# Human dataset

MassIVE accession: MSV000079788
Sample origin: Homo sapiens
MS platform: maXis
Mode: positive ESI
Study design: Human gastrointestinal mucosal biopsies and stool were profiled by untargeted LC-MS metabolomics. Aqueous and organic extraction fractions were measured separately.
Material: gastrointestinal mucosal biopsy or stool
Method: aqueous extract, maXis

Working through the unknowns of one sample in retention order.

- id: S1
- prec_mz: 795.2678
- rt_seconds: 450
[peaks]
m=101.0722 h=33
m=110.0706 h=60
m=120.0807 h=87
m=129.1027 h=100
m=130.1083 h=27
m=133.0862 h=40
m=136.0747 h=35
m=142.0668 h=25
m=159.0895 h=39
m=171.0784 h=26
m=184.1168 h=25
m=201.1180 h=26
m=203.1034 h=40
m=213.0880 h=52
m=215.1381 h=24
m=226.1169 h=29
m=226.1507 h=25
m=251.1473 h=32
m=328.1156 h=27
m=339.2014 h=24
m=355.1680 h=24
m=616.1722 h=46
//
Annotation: Small ions: 129.1027 C6H13N2O+, 120.0807 C8H10N+. Often a marker: 120.0807 (phenylalanine immonium); isomers are possible. Formula: undetermined. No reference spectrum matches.

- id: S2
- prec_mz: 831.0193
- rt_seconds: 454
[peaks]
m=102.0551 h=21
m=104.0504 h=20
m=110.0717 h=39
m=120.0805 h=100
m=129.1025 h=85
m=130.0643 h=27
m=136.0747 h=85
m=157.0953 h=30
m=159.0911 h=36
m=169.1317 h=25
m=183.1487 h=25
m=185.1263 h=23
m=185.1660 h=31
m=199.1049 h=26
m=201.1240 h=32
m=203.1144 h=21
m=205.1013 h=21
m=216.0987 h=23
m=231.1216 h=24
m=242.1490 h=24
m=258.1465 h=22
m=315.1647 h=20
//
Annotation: Small ions: 120.0805 C8H10N+, 104.0504 C7H6N+, 102.0551 C4H8NO2+. Often a marker: 120.0805 (phenylalanine immonium); isomers are possible. Formula: undetermined. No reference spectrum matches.

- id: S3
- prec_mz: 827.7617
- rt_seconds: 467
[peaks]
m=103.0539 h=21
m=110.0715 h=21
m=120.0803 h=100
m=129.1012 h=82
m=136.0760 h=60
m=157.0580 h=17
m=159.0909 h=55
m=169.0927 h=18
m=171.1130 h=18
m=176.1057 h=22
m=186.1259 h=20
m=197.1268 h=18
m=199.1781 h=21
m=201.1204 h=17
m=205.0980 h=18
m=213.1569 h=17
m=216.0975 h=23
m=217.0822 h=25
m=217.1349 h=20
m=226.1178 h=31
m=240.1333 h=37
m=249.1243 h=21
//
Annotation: Small ions: 120.0803 C8H10N+, 103.0539 C8H7+. Often a marker: 120.0803 (phenylalanine immonium); isomers are possible. Formula: undetermined. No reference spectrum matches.

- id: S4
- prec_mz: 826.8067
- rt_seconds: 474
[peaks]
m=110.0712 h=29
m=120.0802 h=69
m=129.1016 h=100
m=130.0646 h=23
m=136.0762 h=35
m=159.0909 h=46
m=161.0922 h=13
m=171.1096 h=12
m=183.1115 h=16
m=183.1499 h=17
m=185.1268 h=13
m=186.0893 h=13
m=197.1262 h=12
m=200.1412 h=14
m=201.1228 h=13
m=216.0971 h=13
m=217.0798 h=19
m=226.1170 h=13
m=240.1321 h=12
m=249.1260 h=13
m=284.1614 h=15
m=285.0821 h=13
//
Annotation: Small ions: 136.0762 C8H10NO+, 130.0646 C9H8N+, 120.0802 C8H10N+. Often a marker: 136.0762 (tyrosine immonium), 130.0646 (indole methylene), 120.0802 (phenylalanine immonium); isomers are possible. Formula: undetermined. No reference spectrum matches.

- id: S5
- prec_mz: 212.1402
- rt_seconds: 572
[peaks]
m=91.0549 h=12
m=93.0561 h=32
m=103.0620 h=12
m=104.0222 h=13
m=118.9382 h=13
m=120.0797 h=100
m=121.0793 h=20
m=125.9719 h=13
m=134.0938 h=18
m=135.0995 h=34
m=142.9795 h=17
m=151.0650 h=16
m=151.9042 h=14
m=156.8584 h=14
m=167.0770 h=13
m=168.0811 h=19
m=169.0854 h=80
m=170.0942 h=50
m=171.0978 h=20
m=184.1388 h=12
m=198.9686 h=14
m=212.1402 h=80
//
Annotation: Precursor loses C3H6 to 170.0942, C6H6 to 134.0938. Small ions: 91.0549 C7H7+. Formula: undetermined. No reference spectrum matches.

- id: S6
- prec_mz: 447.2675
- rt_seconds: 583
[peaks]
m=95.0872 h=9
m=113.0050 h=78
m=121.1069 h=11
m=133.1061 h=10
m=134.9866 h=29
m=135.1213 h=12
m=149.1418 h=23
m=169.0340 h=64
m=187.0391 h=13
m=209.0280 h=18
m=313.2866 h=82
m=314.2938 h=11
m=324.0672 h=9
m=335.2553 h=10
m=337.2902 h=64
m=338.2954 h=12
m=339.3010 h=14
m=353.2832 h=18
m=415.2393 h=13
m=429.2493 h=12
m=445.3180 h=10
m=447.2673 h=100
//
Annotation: Precursor loses CH4O to 415.2393. Formula: undetermined. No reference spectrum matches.

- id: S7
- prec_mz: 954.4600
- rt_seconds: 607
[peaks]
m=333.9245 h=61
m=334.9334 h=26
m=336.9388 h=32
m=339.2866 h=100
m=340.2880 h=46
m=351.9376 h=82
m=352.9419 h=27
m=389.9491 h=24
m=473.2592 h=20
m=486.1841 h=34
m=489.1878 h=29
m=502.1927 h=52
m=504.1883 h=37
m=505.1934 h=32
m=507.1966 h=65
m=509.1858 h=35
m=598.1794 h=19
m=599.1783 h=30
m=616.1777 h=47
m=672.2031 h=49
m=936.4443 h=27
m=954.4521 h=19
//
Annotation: Precursor loses H2O to 936.4443. Formula: undetermined. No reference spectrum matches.

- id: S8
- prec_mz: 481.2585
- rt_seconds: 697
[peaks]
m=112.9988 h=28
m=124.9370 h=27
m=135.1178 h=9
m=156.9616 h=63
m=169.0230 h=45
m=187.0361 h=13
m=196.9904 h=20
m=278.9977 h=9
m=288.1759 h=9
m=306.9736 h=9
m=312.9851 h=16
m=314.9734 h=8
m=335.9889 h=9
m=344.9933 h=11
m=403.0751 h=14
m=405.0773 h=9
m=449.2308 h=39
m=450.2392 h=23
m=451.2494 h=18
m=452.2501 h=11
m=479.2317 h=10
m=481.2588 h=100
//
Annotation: Precursor loses CH2O to 451.2494, CH4O to 449.2308. Small ions: 169.0230 C6H5N2O4+, 135.1178 C10H15+. Formula: undetermined. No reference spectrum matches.

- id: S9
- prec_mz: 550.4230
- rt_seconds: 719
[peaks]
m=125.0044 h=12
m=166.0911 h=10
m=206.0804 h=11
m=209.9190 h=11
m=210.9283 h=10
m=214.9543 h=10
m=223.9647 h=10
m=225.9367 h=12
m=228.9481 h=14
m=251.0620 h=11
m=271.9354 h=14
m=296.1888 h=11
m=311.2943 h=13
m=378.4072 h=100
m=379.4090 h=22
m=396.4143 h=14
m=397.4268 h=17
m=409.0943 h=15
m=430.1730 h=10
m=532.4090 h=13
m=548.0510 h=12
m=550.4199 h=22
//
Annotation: Best ion formula, uncertain: C29H61NO6P+. This scan alone may not settle the call.

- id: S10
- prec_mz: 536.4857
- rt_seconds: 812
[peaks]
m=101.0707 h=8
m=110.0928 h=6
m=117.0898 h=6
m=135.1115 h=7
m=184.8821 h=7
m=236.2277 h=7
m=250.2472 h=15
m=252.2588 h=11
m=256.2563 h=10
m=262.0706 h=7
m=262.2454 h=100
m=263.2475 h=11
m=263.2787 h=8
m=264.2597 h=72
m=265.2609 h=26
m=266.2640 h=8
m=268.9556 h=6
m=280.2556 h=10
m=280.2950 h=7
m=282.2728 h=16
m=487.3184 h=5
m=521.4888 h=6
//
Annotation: Small ions: 135.1115 C5H15N2O2+, 101.0707 C4H9N2O+. Formula: undetermined. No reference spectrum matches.
